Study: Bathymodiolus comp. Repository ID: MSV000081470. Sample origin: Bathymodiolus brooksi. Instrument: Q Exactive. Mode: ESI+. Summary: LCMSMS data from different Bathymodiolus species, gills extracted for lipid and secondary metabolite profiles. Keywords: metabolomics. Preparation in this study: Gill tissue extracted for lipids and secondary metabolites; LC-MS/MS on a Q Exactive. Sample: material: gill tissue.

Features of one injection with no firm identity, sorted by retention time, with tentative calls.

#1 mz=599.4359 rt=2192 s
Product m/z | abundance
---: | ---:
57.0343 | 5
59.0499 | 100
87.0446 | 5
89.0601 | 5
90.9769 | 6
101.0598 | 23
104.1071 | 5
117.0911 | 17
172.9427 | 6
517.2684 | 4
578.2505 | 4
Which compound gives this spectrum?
Tentatively CC(O)COC(C)COC(C)COC(C)COC(C)COCC(C)OCC(C)OCC(C)OCC(C)OCC(C)O or a related isomer (C30H62O11, [M+H]+). (p = 0.52).
Peak formulas, by exact mass: m/z 57.0343 C3H5O+ | m/z 59.0499 C3H7O+ | m/z 87.0446 C4H7O2+ | m/z 89.0601 C4H9O2+ | m/z 101.0598 C5H9O2+ | m/z 117.0911 C6H13O2+
Possible structures for C30H62O11 [M+H]+ (probability): PPG (10), CC(O)COC(C)COC(C)COC(C)COC(C)COC(C)COC(C)COC(C)COC(C)COC(C)CO, p=0.30 | CC(O)COC(C)COC(C)COC(C)COC(C)COCC(C)OCC(C)OCC(C)OCC(C)OCC(C)O, p=0.13 | other, p=0.57

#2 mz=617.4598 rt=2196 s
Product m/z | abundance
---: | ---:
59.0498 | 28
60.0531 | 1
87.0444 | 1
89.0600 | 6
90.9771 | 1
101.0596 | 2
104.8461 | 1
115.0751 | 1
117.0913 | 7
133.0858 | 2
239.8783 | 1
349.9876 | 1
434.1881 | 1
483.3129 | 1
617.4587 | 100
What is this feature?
Fragments with one fitting formula: 133.0858 C6H13O3+, 117.0913 C6H13O2+, 101.0596 C5H9O2+, 89.0600 C4H9O2+, 59.0498 C3H7O+. Often a marker: 89.0600 (polyethylene glycol unit); isomers are possible. Tentative formulas, best first: C32H66NaO9+, score 0.43; C34H65O9+, score 0.09. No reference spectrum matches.

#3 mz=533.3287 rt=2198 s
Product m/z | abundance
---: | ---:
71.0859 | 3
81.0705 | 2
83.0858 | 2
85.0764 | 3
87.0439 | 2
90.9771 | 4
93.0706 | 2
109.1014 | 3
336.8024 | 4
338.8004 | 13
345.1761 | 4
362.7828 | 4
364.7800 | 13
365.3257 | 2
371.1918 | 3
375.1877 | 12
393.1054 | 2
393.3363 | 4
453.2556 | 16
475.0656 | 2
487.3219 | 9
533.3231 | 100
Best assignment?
Fragments with one fitting formula: 109.1014 C8H13+, 93.0706 C7H9+, 87.0439 C4H7O2+, 85.0764 C4H9N2+, 83.0858 C6H11+, 81.0705 C6H9+, 71.0859 C5H11+. No formula scored well. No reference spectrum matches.

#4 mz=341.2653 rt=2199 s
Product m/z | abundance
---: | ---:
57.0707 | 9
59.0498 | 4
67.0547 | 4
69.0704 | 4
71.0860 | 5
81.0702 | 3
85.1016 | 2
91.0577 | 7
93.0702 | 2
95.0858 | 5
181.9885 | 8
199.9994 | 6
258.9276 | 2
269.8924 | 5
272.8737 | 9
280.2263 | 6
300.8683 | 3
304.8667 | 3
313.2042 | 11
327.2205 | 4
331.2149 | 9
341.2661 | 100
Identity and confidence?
Fragments with one fitting formula: 95.0858 C7H11+, 93.0702 C7H9+, 85.1016 C6H13+, 81.0702 C6H9+, 71.0860 C5H11+, 69.0704 C5H9+, 67.0547 C5H7+, 59.0498 C3H7O+. No formula scored well. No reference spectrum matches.

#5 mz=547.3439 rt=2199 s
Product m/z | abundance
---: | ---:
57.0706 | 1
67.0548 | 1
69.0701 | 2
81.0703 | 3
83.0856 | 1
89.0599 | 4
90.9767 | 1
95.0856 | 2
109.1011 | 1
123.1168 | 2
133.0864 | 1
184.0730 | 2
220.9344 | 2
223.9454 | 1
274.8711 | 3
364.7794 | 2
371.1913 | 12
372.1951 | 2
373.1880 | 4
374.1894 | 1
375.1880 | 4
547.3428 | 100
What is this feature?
Fragments with one fitting formula: 133.0864 C6H13O3+, 123.1168 C9H15+, 109.1011 C8H13+, 95.0856 C7H11+, 89.0599 C4H9O2+, 83.0856 C6H11+, 81.0703 C6H9+, 69.0701 C5H9+, 67.0548 C5H7+. Often a marker: 89.0599 (polyethylene glycol unit); isomers are possible. No formula scored well. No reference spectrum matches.

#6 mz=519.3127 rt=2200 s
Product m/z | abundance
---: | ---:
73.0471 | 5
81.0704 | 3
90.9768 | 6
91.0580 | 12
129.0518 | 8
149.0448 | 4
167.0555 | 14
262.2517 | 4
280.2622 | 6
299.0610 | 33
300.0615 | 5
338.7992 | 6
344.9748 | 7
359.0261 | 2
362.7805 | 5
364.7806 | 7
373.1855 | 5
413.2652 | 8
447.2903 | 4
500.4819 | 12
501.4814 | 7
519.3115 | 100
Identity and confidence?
Reads as siloxane background ion. A better scan would help confirm this. (p = 0.92)

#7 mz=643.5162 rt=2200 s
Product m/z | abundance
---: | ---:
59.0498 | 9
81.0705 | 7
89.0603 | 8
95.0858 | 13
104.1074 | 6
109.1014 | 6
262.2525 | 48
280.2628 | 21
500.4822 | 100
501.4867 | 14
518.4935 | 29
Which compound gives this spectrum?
Tentatively CCCCCCCCCC=CCCC=CC(O)C(COP(=O)(O)CCN)NC(=O)CCCCCCCCCCCCCCC or a related isomer (C36H71N2O5P, [M+H]+). Likely class: Sphingolipids. (p = 0.52).
Peak formulas, by exact mass: m/z 59.0498 C3H7O+ | m/z 81.0705 C6H9+ | m/z 95.0858 C7H11+ | m/z 104.1074 C5H14NO+ | m/z 109.1014 C8H13+ | m/z 500.4822 C34H62NO+ | m/z 518.4935 C34H64NO2+
Possible structures for C36H71N2O5P [M+H]+ (probability): CCCCCCCCCC=CCCC=CC(O)C(COP(=O)(O)CCN)NC(=O)CCCCCCCCCCCCCCC, p=0.38 | other, p=0.62

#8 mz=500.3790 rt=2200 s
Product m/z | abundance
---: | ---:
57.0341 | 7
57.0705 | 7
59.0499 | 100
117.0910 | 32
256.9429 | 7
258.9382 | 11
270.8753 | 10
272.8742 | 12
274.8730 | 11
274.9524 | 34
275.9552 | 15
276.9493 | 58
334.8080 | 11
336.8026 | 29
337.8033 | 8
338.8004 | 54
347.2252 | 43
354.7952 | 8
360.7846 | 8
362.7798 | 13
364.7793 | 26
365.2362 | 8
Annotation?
[M+NH4]+ of C24H50O9, probably PPG (8), CC(O)COC(C)COC(C)COC(C)COC(C)COC(C)COC(C)COC(C)CO. Some main peaks are unassigned, so the spectrum may be mixed.
